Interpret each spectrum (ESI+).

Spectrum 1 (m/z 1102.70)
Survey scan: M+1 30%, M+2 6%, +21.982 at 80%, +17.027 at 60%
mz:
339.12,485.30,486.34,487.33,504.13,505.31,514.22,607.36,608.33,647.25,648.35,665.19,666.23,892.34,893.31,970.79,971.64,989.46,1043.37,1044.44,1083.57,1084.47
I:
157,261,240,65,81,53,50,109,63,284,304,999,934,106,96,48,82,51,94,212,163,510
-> Tentatively Aureobasidin A, CCC(C)C1NC(=O)C2CCCN2C(=O)C(Cc2ccccc2)N(C)C(=O)C(Cc2ccccc2)NC(=O)C(C(C)C)N(C)C(=O)C(C(C)CC)OC(=O)C(C(C)(C)O)N(C)C(=O)C(CC(C)C)NC(=O)C(C(C)C)N(C)C1=O or a related isomer (C60H92N8O11, [M+H]+). Likely class: Peptidomimetics. What was isolated is the M+1 isotope of that ion. Confidence 0.52. Eluted at 38.3 min. Energy setting: 35.

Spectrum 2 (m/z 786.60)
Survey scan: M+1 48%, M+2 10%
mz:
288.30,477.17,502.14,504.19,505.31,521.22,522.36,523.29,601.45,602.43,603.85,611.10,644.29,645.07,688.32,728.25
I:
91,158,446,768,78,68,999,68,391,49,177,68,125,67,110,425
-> Tentative composition C44H85NO8P+. Eluted at 39.2 min. Energy setting: 35.

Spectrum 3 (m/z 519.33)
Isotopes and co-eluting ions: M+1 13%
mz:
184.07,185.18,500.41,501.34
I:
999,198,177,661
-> A weak lead: LPC 18:3, C26H48NO7P, [M+H]+. What was isolated is the M+1 isotope of that ion. Confidence 0.67. Eluted at 39.1 min. Energy setting: 35.

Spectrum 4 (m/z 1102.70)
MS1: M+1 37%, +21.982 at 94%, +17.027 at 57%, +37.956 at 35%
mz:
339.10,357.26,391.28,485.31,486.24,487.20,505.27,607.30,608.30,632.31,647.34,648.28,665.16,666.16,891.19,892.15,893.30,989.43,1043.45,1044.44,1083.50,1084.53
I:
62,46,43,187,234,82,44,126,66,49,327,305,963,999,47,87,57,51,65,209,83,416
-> Tentative composition C60H93N8O11+. What was isolated is the M+1 isotope of that ion. Eluted at 38.3 min. Energy setting: 35.

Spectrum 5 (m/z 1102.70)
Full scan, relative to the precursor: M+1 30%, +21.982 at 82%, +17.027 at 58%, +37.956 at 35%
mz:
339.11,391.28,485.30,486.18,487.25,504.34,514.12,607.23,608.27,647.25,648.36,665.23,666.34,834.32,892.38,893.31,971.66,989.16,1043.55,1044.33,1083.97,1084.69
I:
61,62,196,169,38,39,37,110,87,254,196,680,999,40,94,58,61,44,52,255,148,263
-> Tentatively Aureobasidin A, CCC(C)C1NC(=O)C2CCCN2C(=O)C(Cc2ccccc2)N(C)C(=O)C(Cc2ccccc2)NC(=O)C(C(C)C)N(C)C(=O)C(C(C)CC)OC(=O)C(C(C)(C)O)N(C)C(=O)C(CC(C)C)NC(=O)C(C(C)C)N(C)C1=O or a related isomer (C60H92N8O11, [M+H]+). Likely class: Peptidomimetics. What was isolated is the M+1 isotope of that ion. Confidence 0.52. Eluted at 38.5 min. Energy setting: 35.

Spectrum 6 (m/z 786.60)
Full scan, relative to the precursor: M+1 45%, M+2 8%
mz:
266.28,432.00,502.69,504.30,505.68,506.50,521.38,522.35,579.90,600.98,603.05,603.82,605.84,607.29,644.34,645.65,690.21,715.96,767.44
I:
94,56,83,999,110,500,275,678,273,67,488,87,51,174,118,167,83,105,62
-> Tentative composition C44H85NO8P+. Eluted at 38.3 min. Energy setting: 35.

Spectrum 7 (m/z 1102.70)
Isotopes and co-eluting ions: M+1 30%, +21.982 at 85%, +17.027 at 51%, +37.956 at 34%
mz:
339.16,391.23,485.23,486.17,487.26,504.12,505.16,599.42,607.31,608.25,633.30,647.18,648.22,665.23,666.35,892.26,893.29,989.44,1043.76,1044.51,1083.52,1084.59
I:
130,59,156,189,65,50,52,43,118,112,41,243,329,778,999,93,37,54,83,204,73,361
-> Tentatively Aureobasidin A, CCC(C)C1NC(=O)C2CCCN2C(=O)C(Cc2ccccc2)N(C)C(=O)C(Cc2ccccc2)NC(=O)C(C(C)C)N(C)C(=O)C(C(C)CC)OC(=O)C(C(C)(C)O)N(C)C(=O)C(CC(C)C)NC(=O)C(C(C)C)N(C)C1=O or a related isomer (C60H92N8O11, [M+H]+). Likely class: Peptidomimetics. What was isolated is the M+1 isotope of that ion. Confidence 0.52. Eluted at 38.3 min. Energy setting: 35.

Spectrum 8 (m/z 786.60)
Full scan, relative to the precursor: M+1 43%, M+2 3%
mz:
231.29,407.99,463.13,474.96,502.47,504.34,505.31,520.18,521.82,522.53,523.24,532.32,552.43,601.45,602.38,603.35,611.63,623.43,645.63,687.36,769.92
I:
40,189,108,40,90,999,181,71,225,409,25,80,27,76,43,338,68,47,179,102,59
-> Tentative composition C44H85NO8P+. Eluted at 38.9 min. Energy setting: 35.

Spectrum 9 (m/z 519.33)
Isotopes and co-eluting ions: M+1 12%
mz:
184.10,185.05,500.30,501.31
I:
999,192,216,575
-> A weak lead: LPC 18:3, C26H48NO7P, [M+H]+. What was isolated is the M+1 isotope of that ion. Confidence 0.67. Eluted at 39.1 min. Energy setting: 35.

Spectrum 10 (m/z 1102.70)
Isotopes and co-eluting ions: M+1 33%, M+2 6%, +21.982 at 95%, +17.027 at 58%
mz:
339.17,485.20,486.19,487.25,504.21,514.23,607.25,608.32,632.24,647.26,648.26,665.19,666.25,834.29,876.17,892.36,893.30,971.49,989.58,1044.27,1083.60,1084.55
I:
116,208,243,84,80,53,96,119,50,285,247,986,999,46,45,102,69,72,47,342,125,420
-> Tentatively Aureobasidin A, CCC(C)C1NC(=O)C2CCCN2C(=O)C(Cc2ccccc2)N(C)C(=O)C(Cc2ccccc2)NC(=O)C(C(C)C)N(C)C(=O)C(C(C)CC)OC(=O)C(C(C)(C)O)N(C)C(=O)C(CC(C)C)NC(=O)C(C(C)C)N(C)C1=O or a related isomer (C60H92N8O11, [M+H]+). Likely class: Peptidomimetics. What was isolated is the M+1 isotope of that ion. Confidence 0.52. Eluted at 38.4 min. Energy setting: 35.

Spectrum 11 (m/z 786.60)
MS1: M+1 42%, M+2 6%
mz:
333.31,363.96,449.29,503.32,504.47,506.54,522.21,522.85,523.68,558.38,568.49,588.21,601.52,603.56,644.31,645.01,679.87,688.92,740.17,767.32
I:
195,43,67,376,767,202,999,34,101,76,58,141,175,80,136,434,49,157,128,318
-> Tentative composition C44H85NO8P+. Eluted at 39.3 min. Energy setting: 35.

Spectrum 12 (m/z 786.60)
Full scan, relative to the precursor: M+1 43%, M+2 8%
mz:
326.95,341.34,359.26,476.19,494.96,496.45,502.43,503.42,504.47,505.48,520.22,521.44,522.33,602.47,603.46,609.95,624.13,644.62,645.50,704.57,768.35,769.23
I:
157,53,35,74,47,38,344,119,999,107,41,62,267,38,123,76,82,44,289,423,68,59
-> Tentative composition C44H85NO8P+. Confidence 0.61. Eluted at 38.9 min. Energy setting: 35.

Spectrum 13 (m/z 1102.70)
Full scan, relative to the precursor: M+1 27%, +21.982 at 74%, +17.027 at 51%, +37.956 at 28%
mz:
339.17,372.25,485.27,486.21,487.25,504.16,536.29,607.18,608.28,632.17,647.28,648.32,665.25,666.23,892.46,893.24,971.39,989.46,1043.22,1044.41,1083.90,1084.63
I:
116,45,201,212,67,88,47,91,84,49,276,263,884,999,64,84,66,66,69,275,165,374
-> Tentatively Aureobasidin A, CCC(C)C1NC(=O)C2CCCN2C(=O)C(Cc2ccccc2)N(C)C(=O)C(Cc2ccccc2)NC(=O)C(C(C)C)N(C)C(=O)C(C(C)CC)OC(=O)C(C(C)(C)O)N(C)C(=O)C(CC(C)C)NC(=O)C(C(C)C)N(C)C1=O or a related isomer (C60H92N8O11, [M+H]+). Likely class: Peptidomimetics. What was isolated is the M+1 isotope of that ion. Confidence 0.52. Eluted at 38.6 min. Energy setting: 35.

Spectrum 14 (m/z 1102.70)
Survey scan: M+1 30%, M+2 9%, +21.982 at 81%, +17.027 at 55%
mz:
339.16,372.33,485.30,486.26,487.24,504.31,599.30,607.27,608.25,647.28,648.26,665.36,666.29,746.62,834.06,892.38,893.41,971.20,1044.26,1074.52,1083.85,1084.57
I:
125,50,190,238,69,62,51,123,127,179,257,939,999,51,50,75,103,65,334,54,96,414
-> Tentatively Aureobasidin A, CCC(C)C1NC(=O)C2CCCN2C(=O)C(Cc2ccccc2)N(C)C(=O)C(Cc2ccccc2)NC(=O)C(C(C)C)N(C)C(=O)C(C(C)CC)OC(=O)C(C(C)(C)O)N(C)C(=O)C(CC(C)C)NC(=O)C(C(C)C)N(C)C1=O or a related isomer (C60H92N8O11, [M+H]+). Likely class: Peptidomimetics. What was isolated is the M+1 isotope of that ion. Confidence 0.52. Eluted at 38.6 min. Energy setting: 35.

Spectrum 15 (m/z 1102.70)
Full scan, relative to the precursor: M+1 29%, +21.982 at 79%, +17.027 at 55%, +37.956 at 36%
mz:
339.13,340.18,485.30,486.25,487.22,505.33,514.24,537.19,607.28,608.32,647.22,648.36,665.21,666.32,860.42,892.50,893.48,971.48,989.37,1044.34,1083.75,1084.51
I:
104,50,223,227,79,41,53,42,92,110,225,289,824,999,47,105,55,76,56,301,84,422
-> Tentatively Aureobasidin A, CCC(C)C1NC(=O)C2CCCN2C(=O)C(Cc2ccccc2)N(C)C(=O)C(Cc2ccccc2)NC(=O)C(C(C)C)N(C)C(=O)C(C(C)CC)OC(=O)C(C(C)(C)O)N(C)C(=O)C(CC(C)C)NC(=O)C(C(C)C)N(C)C1=O or a related isomer (C60H92N8O11, [M+H]+). Likely class: Peptidomimetics. What was isolated is the M+1 isotope of that ion. Confidence 0.52. Eluted at 38.4 min. Energy setting: 35.

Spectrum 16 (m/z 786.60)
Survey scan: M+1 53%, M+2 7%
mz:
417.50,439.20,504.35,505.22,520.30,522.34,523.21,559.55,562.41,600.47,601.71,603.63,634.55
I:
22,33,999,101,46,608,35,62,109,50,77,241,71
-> Tentative composition C44H85NO8P+. Eluted at 38.5 min. Energy setting: 35.

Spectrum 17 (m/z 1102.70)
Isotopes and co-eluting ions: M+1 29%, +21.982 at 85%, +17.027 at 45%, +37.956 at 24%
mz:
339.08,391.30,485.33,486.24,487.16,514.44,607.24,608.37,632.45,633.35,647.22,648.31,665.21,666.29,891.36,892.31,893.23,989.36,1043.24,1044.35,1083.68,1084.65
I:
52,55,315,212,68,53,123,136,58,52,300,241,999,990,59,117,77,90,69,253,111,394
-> Tentatively Aureobasidin A, CCC(C)C1NC(=O)C2CCCN2C(=O)C(Cc2ccccc2)N(C)C(=O)C(Cc2ccccc2)NC(=O)C(C(C)C)N(C)C(=O)C(C(C)CC)OC(=O)C(C(C)(C)O)N(C)C(=O)C(CC(C)C)NC(=O)C(C(C)C)N(C)C1=O or a related isomer (C60H92N8O11, [M+H]+). Likely class: Peptidomimetics. What was isolated is the M+1 isotope of that ion. Confidence 0.52. Eluted at 38.5 min. Energy setting: 35.

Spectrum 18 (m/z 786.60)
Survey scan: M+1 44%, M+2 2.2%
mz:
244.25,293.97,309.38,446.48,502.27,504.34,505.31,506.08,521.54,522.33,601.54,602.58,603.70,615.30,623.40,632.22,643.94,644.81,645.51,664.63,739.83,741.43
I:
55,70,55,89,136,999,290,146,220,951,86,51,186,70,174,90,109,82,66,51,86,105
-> Tentative composition C44H85NO8P+. Eluted at 39.4 min. Energy setting: 35.

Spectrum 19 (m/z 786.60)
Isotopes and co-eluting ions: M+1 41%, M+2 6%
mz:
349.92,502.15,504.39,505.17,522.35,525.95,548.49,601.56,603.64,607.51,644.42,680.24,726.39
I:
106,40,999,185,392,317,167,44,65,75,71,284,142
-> Tentative composition C44H85NO8P+. Eluted at 38.3 min. Energy setting: 35.

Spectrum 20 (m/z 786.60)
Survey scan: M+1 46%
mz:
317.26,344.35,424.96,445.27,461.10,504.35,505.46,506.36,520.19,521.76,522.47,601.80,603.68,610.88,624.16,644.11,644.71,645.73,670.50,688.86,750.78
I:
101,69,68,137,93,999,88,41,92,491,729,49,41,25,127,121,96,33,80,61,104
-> Tentative composition C44H85NO8P+. Eluted at 39.4 min. Energy setting: 35.

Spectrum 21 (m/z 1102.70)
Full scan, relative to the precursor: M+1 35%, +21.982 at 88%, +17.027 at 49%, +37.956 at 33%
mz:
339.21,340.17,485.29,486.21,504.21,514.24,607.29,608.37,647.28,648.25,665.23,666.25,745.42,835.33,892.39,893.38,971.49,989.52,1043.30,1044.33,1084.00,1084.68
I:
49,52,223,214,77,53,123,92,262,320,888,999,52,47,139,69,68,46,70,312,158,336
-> Tentatively Aureobasidin A, CCC(C)C1NC(=O)C2CCCN2C(=O)C(Cc2ccccc2)N(C)C(=O)C(Cc2ccccc2)NC(=O)C(C(C)C)N(C)C(=O)C(C(C)CC)OC(=O)C(C(C)(C)O)N(C)C(=O)C(CC(C)C)NC(=O)C(C(C)C)N(C)C1=O or a related isomer (C60H92N8O11, [M+H]+). Likely class: Peptidomimetics. What was isolated is the M+1 isotope of that ion. Confidence 0.52. Eluted at 38.5 min. Energy setting: 35.

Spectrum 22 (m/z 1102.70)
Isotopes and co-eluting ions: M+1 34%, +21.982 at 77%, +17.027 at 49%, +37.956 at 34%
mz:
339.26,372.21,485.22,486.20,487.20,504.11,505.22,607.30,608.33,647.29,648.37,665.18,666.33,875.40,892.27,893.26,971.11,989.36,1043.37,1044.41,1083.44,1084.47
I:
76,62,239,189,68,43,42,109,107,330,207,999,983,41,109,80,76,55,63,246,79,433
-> Tentative composition C60H93N8O11+. Likely class: Peptidomimetics. What was isolated is the M+1 isotope of that ion. Confidence 0.90. Eluted at 38.4 min. Energy setting: 35.

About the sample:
Species named by the depositors: Spinacia oleracea
Instrument: LTQ-FT (Thermo Fisher Scientific)
Run details: organism: Spinacia oleracea; treatment: UV cut film; tissue: leaf; cultivar: Nihon
Repository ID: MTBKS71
